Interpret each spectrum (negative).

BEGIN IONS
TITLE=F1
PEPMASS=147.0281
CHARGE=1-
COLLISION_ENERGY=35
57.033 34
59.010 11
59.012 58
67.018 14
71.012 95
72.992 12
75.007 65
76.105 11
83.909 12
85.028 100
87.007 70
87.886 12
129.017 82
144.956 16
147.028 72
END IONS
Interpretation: Neutral losses: H2O to 129.017, C2H4O2 to 87.007. No formula scored well. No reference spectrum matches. Elutes at 333 s.

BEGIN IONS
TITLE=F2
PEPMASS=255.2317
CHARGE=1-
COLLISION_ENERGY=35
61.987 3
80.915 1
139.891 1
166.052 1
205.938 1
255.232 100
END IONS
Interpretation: Best ion formula, uncertain: C16H31O2-. Elutes at 352 s.

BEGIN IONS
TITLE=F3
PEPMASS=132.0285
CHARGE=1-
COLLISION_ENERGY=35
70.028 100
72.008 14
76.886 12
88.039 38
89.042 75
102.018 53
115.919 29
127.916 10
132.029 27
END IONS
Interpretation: Neutral losses: CH2O to 102.018, CO2 to 88.039, C2H4O2 to 72.008. No formula scored well. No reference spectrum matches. Elutes at 352 s.

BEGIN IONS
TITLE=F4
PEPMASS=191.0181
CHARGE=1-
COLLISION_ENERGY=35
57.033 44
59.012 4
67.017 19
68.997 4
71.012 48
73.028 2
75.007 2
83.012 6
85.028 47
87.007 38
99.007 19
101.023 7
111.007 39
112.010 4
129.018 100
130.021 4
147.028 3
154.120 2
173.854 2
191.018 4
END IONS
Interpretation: The ion is C6H7O7-. Some main peaks are unassigned, so the spectrum may be mixed. Elutes at 354 s.

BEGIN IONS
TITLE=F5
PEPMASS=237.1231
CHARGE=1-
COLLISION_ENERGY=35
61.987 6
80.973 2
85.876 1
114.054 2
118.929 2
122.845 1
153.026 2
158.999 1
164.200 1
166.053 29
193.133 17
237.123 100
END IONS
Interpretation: Neutral losses: CO2 to 193.133. Ranked ion formulas (unconfirmed): C12H17N2O3- (score 0.68, explains 44%). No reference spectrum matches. Elutes at 355 s.

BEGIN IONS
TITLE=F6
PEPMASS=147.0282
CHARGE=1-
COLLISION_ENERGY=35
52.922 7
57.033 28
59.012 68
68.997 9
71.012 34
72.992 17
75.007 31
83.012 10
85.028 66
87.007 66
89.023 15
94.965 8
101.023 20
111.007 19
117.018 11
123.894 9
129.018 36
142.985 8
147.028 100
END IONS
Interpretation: Neutral losses: H2O to 129.018, 2 H2O to 111.007, CH2O2 to 101.023, C2H4O2 to 87.007. No formula scored well. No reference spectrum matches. Elutes at 361 s.

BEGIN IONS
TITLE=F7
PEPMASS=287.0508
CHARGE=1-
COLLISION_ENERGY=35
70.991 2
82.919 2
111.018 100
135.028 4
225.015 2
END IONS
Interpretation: Best ion formula, uncertain: C10H11N2O8-. This scan alone may not settle the call. (p = 0.83). Elutes at 371 s.
Ranked candidates for C10H12N2O8 [M-H]-: Orotidine, O=C(O)c1cc(=O)[nH]c(=O)n1C1OC(CO)C(O)C1O (0.31); something else (0.69)

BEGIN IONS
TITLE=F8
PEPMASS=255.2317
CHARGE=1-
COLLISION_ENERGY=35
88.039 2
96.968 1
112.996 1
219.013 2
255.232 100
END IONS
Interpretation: The ion is C16H31O2-. Elutes at 377 s.

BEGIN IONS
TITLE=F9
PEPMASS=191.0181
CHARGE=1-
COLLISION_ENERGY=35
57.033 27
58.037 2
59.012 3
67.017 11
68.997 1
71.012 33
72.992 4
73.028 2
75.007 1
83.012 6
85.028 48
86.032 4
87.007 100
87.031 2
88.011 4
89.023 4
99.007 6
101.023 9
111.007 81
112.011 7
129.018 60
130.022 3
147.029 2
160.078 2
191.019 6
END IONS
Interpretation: The ion is C6H7O7-. Some main peaks are unassigned, so the spectrum may be mixed. Elutes at 380 s.

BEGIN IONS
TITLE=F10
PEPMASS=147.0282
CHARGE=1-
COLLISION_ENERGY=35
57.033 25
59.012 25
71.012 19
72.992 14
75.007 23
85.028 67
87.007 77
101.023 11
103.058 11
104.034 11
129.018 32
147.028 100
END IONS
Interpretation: Neutral losses: H2O to 129.018, CH2O2 to 101.023, C2H4O2 to 87.007. No formula scored well. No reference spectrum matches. Elutes at 387 s.

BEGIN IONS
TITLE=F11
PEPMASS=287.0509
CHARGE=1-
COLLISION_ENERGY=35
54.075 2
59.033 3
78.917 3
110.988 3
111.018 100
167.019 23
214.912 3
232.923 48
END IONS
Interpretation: Best ion formula, uncertain: C10H11N2O8-. This scan alone may not settle the call. (p = 0.83). Elutes at 397 s.
Ranked candidates for C10H12N2O8 [M-H]-: Orotidine, O=C(O)c1cc(=O)[nH]c(=O)n1C1OC(CO)C(O)C1O (0.31); something else (0.69)

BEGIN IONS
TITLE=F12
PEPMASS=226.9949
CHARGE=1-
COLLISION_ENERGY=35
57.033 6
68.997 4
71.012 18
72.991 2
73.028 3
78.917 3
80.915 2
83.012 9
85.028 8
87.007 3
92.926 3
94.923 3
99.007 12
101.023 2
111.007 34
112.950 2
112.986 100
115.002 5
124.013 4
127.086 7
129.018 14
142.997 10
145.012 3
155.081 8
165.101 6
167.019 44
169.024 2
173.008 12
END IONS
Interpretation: Best ion formula, uncertain: C6H8ClO7-. This scan alone may not settle the call. Some main peaks are unassigned, so the spectrum may be mixed. Elutes at 400 s.

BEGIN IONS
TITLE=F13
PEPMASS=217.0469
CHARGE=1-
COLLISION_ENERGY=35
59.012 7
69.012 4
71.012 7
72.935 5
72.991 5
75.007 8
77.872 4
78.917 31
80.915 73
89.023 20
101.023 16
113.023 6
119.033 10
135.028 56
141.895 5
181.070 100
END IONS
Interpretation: Neutral losses: HCl to 181.070. [M+Cl]- of C6H14O6; a weak lead is Mannitol, OCC(O)C(O)C(O)C(O)CO or something close to it. Some main peaks are unassigned, so the spectrum may be mixed. Elutes at 403 s.

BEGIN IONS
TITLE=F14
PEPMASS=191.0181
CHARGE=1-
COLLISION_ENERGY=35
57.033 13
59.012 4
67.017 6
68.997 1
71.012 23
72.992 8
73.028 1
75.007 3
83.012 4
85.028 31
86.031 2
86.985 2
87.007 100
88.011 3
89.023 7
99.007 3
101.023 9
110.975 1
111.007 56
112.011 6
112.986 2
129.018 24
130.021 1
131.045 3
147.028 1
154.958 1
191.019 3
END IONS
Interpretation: The ion is C6H7O7-. Some main peaks are unassigned, so the spectrum may be mixed. Elutes at 406 s.

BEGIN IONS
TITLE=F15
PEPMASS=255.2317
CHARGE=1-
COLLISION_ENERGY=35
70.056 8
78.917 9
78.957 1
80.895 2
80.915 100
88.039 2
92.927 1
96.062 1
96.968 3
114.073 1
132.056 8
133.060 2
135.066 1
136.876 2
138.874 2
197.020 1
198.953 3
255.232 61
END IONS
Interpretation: Likely formula C16H32O2 ([M-H]-, ion C16H31O2-). Some main peaks are unassigned, so the spectrum may be mixed. The spectrum may be mixed. Elutes at 406 s.

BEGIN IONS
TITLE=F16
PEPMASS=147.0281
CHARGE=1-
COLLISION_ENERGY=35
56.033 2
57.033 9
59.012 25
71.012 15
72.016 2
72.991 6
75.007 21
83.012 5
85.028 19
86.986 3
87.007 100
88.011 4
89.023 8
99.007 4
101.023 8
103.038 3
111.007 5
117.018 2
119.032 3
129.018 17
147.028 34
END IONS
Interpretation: Neutral losses: H2O to 129.018, C2H4O2 to 87.007. The ion is C5H7O5-. Some main peaks are unassigned, so the spectrum may be mixed. Elutes at 412 s.

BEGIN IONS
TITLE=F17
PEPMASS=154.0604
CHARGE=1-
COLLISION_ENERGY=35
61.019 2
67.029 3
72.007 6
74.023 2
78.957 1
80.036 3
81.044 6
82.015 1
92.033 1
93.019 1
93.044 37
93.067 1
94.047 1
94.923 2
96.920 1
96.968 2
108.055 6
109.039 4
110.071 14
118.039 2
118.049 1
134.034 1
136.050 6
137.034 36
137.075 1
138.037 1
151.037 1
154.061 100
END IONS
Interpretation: Neutral losses: NH3 to 137.034, H2O to 136.050, CO2 to 110.071, CH2O2 to 108.055. The ion is C6H8N3O2-. This scan alone may not settle the call. Elutes at 421 s.

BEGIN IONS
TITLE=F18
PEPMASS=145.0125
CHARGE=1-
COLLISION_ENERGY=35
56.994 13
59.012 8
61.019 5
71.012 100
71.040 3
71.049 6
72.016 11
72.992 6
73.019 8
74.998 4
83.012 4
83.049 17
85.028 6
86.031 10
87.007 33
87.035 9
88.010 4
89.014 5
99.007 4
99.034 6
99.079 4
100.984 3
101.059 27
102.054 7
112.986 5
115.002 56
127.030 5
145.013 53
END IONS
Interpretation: Neutral losses: CH2O to 115.002, C2H2O3 to 71.012. No formula scored well. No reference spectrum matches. Elutes at 428 s.

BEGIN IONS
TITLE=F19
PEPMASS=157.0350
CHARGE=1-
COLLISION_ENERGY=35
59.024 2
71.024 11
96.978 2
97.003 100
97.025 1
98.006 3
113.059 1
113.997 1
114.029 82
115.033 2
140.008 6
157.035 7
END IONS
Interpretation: Neutral losses: HNCO to 114.029. Best ion formula, uncertain: C4H5N4O3-. This spectrum alone may not be enough to confirm it. Some main peaks are unassigned, so the spectrum may be mixed. Elutes at 431 s.

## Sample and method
Organism or sample type: Mus musculus
MS platform: Thermo Q Exactive Orbitrap
Genotype: Akita diabetic dam
Material: maternal serum
Time: embryonic day 18
Treatment: 13C-glucose infusion of dam for 3 hours
Health: diabetic pregnancy (hyperglycemic)
Project: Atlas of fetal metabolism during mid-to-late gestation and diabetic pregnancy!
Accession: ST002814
